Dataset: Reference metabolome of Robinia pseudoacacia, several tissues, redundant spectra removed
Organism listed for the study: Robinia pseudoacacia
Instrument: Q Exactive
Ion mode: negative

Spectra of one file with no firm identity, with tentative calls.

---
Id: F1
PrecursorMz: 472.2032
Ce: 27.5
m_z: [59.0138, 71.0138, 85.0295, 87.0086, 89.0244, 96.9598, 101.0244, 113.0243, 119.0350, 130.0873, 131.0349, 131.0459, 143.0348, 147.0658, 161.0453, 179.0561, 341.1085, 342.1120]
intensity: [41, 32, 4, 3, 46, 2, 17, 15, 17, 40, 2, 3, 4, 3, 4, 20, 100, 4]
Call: Fragments with one fitting formula: 130.0873 C6H12NO2-, 113.0243 C5H5O3-, 101.0244 C4H5O3-, 89.0244 C3H5O3-, 71.0138 C3H3O2-, 59.0138 C2H3O2-. No confident formula. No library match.

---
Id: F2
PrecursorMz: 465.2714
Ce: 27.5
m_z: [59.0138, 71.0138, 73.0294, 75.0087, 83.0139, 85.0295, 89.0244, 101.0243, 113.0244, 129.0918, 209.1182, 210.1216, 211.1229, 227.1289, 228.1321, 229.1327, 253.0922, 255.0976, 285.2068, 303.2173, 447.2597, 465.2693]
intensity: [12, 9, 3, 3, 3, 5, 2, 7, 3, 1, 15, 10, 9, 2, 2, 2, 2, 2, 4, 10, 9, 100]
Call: Fragments with one fitting formula: 113.0244 C5H5O3-, 101.0243 C4H5O3-, 89.0244 C3H5O3-, 85.0295 C4H5O2-, 83.0139 C4H3O2-, 75.0087 C2H3O3-, 73.0294 C3H5O2-, 71.0138 C3H3O2-, 59.0138 C2H3O2-. No confident formula. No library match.

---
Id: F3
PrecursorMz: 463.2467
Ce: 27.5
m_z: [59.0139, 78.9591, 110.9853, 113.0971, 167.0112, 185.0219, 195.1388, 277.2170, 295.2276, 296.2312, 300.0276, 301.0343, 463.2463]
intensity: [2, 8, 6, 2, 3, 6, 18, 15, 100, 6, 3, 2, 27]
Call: Likely formula C22H41O8P ([M-H]-, ion C22H40O8P-). Likely class: Glycerophospholipids. Estimated probability 0.84.
Peak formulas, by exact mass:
463.2463 C22H40O8P- (precursor)
295.2276 C18H31O3-
277.2170 C18H29O2-
195.1388 C12H19O2-
185.0219 C4H10O6P-
110.9853 CH4O4P-
78.9591 O3P-
Chance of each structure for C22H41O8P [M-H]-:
CCCCCC1OC1CC=CCCCCCCCC(=O)OCC(O)COP(=O)(O)OC (in silico), p=0.17
CCCCCC(O)C=CC=CCCCCCCCC(=O)OC(CO)COP(=O)(O)OC (in silico), p=0.03
other, p=0.80

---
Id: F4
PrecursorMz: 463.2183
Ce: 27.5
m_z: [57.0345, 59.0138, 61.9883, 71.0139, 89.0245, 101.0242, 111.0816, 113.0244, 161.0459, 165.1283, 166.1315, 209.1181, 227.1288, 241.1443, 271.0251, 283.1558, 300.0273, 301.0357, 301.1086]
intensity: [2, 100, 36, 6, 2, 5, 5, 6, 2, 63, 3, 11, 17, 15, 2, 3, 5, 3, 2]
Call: Tentative composition C21H35O11-. Estimated probability 0.63.
Peak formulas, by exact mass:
241.1443 C13H21O4-
227.1288 C12H19O4-
209.1181 C12H17O3-
165.1283 C11H17O-
113.0244 C5H5O3-
111.0816 C7H11O-
101.0242 C4H5O3-
71.0139 C3H3O2-
59.0138 C2H3O2-

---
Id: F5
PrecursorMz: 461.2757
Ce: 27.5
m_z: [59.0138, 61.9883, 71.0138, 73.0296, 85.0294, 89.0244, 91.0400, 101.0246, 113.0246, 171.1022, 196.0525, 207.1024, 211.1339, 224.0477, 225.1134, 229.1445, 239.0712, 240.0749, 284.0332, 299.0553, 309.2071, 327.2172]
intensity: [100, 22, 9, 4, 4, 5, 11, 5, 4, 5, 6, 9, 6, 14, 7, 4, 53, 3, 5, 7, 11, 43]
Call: Tentative composition C23H41O9-. Estimated probability 0.75.
Peak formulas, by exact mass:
327.2172 C18H31O5-
309.2071 C18H29O4-
239.0712 C15H11O3-
225.1134 C12H17O4-
211.1339 C12H19O3-
207.1024 C12H15O3-
171.1022 C9H15O3-
101.0246 C4H5O3-
91.0400 C3H7O3-
89.0244 C3H5O3-
85.0294 C4H5O2-
71.0138 C3H3O2-
59.0138 C2H3O2-

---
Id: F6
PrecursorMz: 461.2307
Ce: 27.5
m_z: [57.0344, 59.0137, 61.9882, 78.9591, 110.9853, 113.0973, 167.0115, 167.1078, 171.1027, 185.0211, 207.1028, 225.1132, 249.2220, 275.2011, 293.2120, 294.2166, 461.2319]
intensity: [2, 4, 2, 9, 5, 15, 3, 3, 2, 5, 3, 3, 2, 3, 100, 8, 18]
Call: Likely formula C22H39O8P ([M-H]-, ion C22H38O8P-). Estimated probability 0.86.
Peak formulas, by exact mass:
461.2319 C22H38O8P- (precursor)
293.2120 C18H29O3-
113.0973 C7H13O-
110.9853 CH4O4P-
78.9591 O3P-
59.0137 C2H3O2-
Chance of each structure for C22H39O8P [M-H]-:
CCC=CCC1OC1CC=CCCCCCCCC(=O)OCC(O)COP(=O)(O)OC (in silico), p=0.15
CCCCCC(=O)C=CC=CCCCCCCCC(=O)OCC(O)COP(=O)(O)OC (in silico), p=0.07
other, p=0.78

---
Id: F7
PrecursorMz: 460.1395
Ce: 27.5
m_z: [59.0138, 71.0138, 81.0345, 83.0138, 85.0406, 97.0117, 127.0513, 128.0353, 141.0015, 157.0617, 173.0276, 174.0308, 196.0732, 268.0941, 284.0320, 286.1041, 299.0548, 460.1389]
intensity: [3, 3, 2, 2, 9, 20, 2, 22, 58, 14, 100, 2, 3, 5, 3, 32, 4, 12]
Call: Ranked ion formulas (unconfirmed): C18H26N3O9S- 0.87. Top candidate: [M-H]- of C18H27N3O9S. Assuming C18H26N3O9S-: main product ions: 268.0941 C11H14N3O5-, 173.0276 C7H9O3S-, 157.0617 C6H9N2O3-, 141.0015 C6H5O2S-, 128.0353 C5H6NO3-, 97.0117 C5H5S-, 85.0406 C3H5N2O-. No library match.

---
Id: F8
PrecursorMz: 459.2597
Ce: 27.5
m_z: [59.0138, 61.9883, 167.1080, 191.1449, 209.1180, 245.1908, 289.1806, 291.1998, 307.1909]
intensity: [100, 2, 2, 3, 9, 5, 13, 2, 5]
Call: Tentative composition C23H39O9-. Estimated probability 0.73.
Peak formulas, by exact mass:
245.1908 C17H25O-
209.1180 C12H17O3-
59.0138 C2H3O2-

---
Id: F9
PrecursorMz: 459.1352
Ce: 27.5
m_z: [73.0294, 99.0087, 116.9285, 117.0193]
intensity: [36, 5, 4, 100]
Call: Tentative composition C16H27O15-. Estimated probability 0.76.
Peak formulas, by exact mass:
117.0193 C4H5O4-
99.0087 C4H3O3-
73.0294 C3H5O2-

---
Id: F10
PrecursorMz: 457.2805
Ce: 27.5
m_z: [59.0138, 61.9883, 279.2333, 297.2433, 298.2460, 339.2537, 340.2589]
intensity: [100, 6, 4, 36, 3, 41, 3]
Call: Likely formula C23H40O6 ([M+HCOO]-, ion C24H41O8-). Estimated probability 0.71.
Peak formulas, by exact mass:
339.2537 C20H35O4-
297.2433 C18H33O3-
59.0138 C2H3O2-
Chance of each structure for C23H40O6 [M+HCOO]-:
CCCCCCC(CC=CCCCCCCCC(=O)OCC(=O)CO)OC(C)=O (in silico), p=0.12
other, p=0.88

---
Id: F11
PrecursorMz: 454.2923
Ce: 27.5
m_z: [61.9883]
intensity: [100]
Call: Tentative composition C23H40N3O6-. Estimated probability 0.81.

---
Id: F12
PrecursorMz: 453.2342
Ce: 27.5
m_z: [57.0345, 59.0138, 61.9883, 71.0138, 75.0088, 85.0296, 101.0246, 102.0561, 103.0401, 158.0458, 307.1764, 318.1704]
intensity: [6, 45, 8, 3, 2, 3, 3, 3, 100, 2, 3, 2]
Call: Fragments with one fitting formula: 103.0401 C4H7O3-, 59.0138 C2H3O2-, 57.0345 C3H5O-. No confident formula. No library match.

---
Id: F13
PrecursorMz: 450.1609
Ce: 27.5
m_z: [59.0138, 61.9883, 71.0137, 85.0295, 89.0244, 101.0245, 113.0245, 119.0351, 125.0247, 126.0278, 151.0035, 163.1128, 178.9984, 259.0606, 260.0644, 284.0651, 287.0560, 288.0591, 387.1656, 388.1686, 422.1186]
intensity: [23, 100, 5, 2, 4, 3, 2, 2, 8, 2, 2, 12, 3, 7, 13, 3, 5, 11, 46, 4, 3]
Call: Fragments with one fitting formula: 163.1128 C11H15O-, 125.0247 C6H5O3-, 59.0138 C2H3O2-. No confident formula. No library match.

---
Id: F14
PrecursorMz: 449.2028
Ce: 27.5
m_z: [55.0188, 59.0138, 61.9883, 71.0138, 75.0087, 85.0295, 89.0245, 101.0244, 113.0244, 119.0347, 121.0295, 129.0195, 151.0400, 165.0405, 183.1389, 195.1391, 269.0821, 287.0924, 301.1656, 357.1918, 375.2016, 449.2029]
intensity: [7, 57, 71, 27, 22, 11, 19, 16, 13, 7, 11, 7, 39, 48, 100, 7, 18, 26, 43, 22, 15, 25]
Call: Tentative composition C20H33O11-. Estimated probability 0.89.
Peak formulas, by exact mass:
449.2029 C20H33O11- (precursor)
357.1918 C18H29O7- loss of C2H4O4
301.1656 C15H25O6-
195.1391 C12H19O2-
183.1389 C11H19O2-
165.0405 C5H9O6-
151.0400 C8H7O3-
129.0195 C5H5O4-
121.0295 C7H5O2-
119.0347 C4H7O4-
113.0244 C5H5O3-
101.0244 C4H5O3-
89.0245 C3H5O3-
85.0295 C4H5O2-
75.0087 C2H3O3-
71.0138 C3H3O2-
59.0138 C2H3O2-
55.0188 C3H3O-

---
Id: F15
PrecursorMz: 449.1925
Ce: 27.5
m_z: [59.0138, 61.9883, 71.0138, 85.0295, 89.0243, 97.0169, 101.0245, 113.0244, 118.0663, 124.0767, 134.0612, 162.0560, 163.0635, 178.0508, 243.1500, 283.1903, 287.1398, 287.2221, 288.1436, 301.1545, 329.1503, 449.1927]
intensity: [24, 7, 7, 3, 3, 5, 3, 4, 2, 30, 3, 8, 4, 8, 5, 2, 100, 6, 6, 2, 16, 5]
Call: Likely formula C22H30N2O8 ([M-H]-, ion C22H29N2O8-). Estimated probability 0.87.
Peak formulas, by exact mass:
449.1927 C22H29N2O8- (precursor)
329.1503 C18H21N2O4-
287.1398 C16H19N2O3-
243.1500 C15H19N2O-
178.0508 C9H8NO3-
162.0560 C9H8NO2-
124.0767 C7H10NO-
71.0138 C3H3O2-
59.0138 C2H3O2-

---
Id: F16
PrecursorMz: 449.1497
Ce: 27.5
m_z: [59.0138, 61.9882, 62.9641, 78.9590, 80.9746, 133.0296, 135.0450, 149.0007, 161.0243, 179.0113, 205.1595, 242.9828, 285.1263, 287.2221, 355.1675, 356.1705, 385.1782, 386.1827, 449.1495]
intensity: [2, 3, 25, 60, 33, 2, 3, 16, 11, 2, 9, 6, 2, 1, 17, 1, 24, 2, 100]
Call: Likely formula C19H32O8P2 ([M-H]-, ion C19H31O8P2-). Estimated probability 0.71.
Peak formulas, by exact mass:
449.1495 C19H31O8P2- (precursor)
355.1675 C18H28O5P- loss of CH3O3P
242.9828 C5H9O7P2-
205.1595 C14H21O-
161.0243 C9H5O3-
149.0007 C4H6O4P-
135.0450 C8H7O2-
80.9746 H2O3P-
78.9590 O3P-

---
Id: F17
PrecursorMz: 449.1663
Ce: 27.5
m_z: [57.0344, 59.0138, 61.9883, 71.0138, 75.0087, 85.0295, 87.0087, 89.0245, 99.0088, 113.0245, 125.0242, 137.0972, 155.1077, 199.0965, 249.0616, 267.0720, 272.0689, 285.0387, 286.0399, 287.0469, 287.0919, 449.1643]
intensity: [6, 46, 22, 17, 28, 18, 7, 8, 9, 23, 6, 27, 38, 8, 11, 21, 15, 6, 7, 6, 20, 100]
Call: Fragments with one fitting formula: 155.1077 C9H15O2-, 137.0972 C9H13O-, 125.0242 C6H5O3-, 113.0245 C5H5O3-, 99.0088 C4H3O3-, 89.0245 C3H5O3-, 87.0087 C3H3O3-, 85.0295 C4H5O2-, 75.0087 C2H3O3-, 71.0138 C3H3O2-, 59.0138 C2H3O2-, 57.0344 C3H5O-. Ranked ion formulas (unconfirmed): C20H25N4O8- 0.08. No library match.

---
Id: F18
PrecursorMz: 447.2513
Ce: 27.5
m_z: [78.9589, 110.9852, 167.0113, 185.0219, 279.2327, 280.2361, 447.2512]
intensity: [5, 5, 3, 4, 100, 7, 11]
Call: Tentatively CCCCCC=CCC=CCCCCCCCC(=O)OCC(O)COP(=O)(O)OC or a related isomer (C22H41O7P, [M-H]-). Likely class: Glycerophospholipids. Estimated probability 0.56.
Peak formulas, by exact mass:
447.2512 C22H40O7P- (precursor)
279.2327 C18H31O2-
110.9852 CH4O4P-
78.9589 O3P-
Chance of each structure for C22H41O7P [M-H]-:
CCCCCC=CCC=CCCCCCCCC(=O)OCC(O)COP(=O)(O)OC, p=0.56
CCCCCC=CCC=CCCCCCCCC(=O)OC(CO)COP(=O)(O)OC (in silico), p=0.06
other, p=0.38

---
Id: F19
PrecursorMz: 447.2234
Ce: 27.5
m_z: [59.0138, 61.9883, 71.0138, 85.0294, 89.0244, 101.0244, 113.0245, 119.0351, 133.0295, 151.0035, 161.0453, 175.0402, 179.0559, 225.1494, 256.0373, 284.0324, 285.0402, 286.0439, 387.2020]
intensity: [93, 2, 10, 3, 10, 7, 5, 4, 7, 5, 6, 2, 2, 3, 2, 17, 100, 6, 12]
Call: Composition C21H35O10-; not identified further.

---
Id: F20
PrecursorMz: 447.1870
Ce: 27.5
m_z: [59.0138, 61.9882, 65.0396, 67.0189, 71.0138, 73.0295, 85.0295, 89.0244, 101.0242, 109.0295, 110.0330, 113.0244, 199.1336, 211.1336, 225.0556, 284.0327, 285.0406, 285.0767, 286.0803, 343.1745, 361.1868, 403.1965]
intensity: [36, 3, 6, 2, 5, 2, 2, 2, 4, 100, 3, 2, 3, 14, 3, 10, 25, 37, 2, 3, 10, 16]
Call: Tentative composition C20H31O11-. Estimated probability 0.63.
Peak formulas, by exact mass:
361.1868 C17H29O8- loss of C3H2O3
211.1336 C12H19O3-
109.0295 C6H5O2-
101.0242 C4H5O3-
71.0138 C3H3O2-
65.0396 C5H5-
59.0138 C2H3O2-

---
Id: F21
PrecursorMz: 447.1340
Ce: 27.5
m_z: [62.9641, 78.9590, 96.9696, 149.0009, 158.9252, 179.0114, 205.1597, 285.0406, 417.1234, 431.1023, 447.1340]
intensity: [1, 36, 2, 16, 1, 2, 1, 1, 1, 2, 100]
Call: Tentative composition C19H29O8P2-. Estimated probability 0.57.
Peak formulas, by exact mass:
447.1340 C19H29O8P2- (precursor)
431.1023 C18H25O8P2- loss of CH4
179.0114 C5H8O5P-
149.0009 C4H6O4P-
96.9696 H2O4P-
78.9590 O3P-
Chance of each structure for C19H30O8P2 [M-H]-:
CC(C)(C)c1ccc(OP2(=O)OCC3(COP(=O)(O)OC3)CO2)c(C(C)(C)C)c1, p=0.47
other, p=0.53

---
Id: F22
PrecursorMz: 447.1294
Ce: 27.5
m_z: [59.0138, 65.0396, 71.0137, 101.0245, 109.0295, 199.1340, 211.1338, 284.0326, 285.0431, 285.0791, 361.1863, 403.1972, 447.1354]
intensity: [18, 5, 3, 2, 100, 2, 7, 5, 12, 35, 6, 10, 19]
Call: Likely formula C22H24O10 ([M-H]-, ion C22H23O10-). Estimated probability 0.78.
Peak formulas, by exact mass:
447.1354 C22H23O10- (precursor)
109.0295 C6H5O2-
65.0396 C5H5-
59.0138 C2H3O2-
